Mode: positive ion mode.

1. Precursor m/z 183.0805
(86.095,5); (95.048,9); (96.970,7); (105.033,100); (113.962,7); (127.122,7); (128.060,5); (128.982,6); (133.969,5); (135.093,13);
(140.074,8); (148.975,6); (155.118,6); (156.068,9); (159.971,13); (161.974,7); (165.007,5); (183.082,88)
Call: Candidate ion formulas, none certain: C13H11O+ (17% of fragment height). Losses from the precursor: C6H6 to 105.033. RT 3.8 min.

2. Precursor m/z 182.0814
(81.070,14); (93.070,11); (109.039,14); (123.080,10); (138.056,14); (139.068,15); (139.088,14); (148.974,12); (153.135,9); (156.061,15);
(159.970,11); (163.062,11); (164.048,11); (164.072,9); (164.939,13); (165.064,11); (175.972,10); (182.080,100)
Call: Best ion formula, uncertain: C9H12NO3+. Possibly formed in the source. RT 3.8 min.

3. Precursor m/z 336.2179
(118.067,7); (121.068,7); (123.041,9); (136.075,71) C8H10NO+; (144.048,8); (155.151,8); (160.077,7); (165.055,23) C9H9O3+; (175.102,7); (177.079,9);
(182.080,100) C9H12NO3+; (183.081,9); (183.156,8); (215.903,11); (237.051,7); (261.070,7); (303.166,7); (312.145,7)
Call: [M+H]+ of C19H29NO4; probably C10:0 N-Acyl Tyrosine, CCCCCCCCCC(=O)NC(Cc1ccc(O)cc1)C(=O)O or a near isomer. Likely class: Carboxylic acids and derivatives. RT 3.8 min.
Chance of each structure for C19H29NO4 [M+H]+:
  C10:0 N-Acyl Tyrosine, CCCCCCCCCC(=O)NC(Cc1ccc(O)cc1)C(=O)O (41%)
  none of these (59%)

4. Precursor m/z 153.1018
(79.051,11); (84.070,6); (94.067,5); (110.048,8); (119.019,11); (121.074,6); (122.091,6); (123.094,32); (126.091,9) C7H12NO+ (HCN lost); (134.078,5);
(135.091,73) C8H11N2+ (H2O lost); (138.077,4); (153.103,100) C8H13N2O+ precursor
Call: Ion formula C8H13N2O+; adduct and structure open. A better scan would help confirm this. RT 3.6 min.
Chance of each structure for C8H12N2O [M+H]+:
  2-(3,6-dimethylpyrazin-2-yl)ethanol, Cc1cnc(C)c(CCO)n1 (11%)
  Cc1cnc(CCO)c(C)n1 (in silico) (4%)
  none of these (85%)

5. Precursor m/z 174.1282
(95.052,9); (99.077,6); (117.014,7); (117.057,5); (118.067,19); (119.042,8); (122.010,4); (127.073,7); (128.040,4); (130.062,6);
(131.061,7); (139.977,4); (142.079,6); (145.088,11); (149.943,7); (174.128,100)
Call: Best ion formula, uncertain: C12H16N+. RT 3.7 min.

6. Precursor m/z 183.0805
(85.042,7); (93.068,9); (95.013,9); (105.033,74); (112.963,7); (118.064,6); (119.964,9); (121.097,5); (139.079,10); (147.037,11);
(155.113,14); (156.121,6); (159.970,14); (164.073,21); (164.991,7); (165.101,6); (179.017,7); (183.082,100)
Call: Candidate ion formulas, none certain: C13H11O+ (14% of fragment height). Losses from the precursor: C6H6 to 105.033. Small ions: 121.097 C4H13N2O2+. RT 3.8 min.

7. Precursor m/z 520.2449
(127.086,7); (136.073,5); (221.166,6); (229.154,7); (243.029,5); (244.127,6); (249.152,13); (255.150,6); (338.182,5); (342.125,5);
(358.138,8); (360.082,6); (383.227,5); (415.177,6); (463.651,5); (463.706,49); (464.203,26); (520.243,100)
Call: Small ions: 127.086 C6H11N2O+. RT 3.7 min.

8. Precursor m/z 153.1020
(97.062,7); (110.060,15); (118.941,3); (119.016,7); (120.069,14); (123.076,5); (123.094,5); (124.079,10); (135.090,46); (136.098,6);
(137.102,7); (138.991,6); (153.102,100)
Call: Ion formula C8H13N2O+; adduct and structure open. A better scan would help confirm this. RT 3.6 min.

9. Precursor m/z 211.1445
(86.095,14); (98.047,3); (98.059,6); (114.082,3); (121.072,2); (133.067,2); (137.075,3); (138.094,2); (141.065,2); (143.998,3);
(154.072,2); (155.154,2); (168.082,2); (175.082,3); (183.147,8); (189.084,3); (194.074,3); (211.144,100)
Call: Ion C11H19N2O2+, likely [M+H]+ of C11H18N2O2; structure open. RT 3.8 min.

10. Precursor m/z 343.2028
(110.069,7); (111.117,7) C8H15+; (148.075,100) C9H10NO+; (148.180,9); (149.076,9); (163.068,8); (166.126,7); (170.064,10); (174.992,9); (189.071,7);
(208.092,37); (210.097,8); (214.121,8) C14H16NO+; (215.991,7); (222.111,41) C12H16NO3+; (267.002,7); (296.032,8); (343.206,40)
Call: Ion C20H27N2O3+, likely [M+H]+ of C20H26N2O3; structure open. A better scan would help confirm this. RT 3.7 min.

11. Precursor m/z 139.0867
(94.030,5); (94.059,3); (95.072,5); (96.079,3); (109.076,31) C6H9N2+ (CH2O lost); (110.073,3); (111.055,4) C5H7N2O+ (C2H4 lost); (119.047,4); (121.075,45) C7H9N2+ (H2O lost); (139.087,100) C7H11N2O+ precursor
Call: Ion C7H11N2O+, likely [M+H]+ of C7H10N2O; structure open. A better scan would help confirm this. RT 3.6 min.

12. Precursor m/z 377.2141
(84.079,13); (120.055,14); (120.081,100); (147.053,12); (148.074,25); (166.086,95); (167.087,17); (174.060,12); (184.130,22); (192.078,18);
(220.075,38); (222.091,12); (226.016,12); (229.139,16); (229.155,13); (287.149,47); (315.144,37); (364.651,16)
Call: Small ions: 120.081 C8H10N+, 120.055 C6H6N3+. Often a marker: 120.081 (phenylalanine immonium); isomers are possible. RT 3.6 min.

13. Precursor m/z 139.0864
(96.064,2); (104.046,2); (108.071,4); (109.076,11) C6H9N2+ (CH2O lost); (118.008,2); (121.075,21) C7H9N2+ (H2O lost); (122.030,1); (122.059,3) C7H8NO+ (NH3 lost); (122.082,4); (127.082,2);
(137.029,2); (137.054,2); (139.086,100) C7H11N2O+ precursor
Call: Ion C7H11N2O+, likely [M+H]+ of C7H10N2O; structure open. A better scan would help confirm this. RT 3.6 min.

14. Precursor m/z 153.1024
(93.055,3); (96.038,2); (107.058,5); (109.100,5); (110.059,10) C6H8NO+ (C2H5N lost); (122.084,12) C7H10N2+•; (123.090,21) C7H11N2+ (CH2O lost); (132.045,7); (135.091,39) C8H11N2+ (H2O lost); (138.074,5);
(147.030,4); (153.103,100) C8H13N2O+ precursor
Call: Ion C8H13N2O+, likely [M+H]+ of C8H12N2O; structure open. A better scan would help confirm this. RT 3.6 min.

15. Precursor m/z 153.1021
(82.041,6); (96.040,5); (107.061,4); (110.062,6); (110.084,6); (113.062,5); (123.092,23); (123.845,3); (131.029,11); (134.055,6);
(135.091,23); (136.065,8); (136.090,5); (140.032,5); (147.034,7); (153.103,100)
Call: Ion C8H13N2O+, likely [M+H]+ of C8H12N2O; structure open. RT 3.6 min.

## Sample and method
Organism or sample type: Escherichia coli
Instrument: maXis 4G
Run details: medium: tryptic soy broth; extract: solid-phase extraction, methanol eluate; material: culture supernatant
Project: AMG Bloom Attack
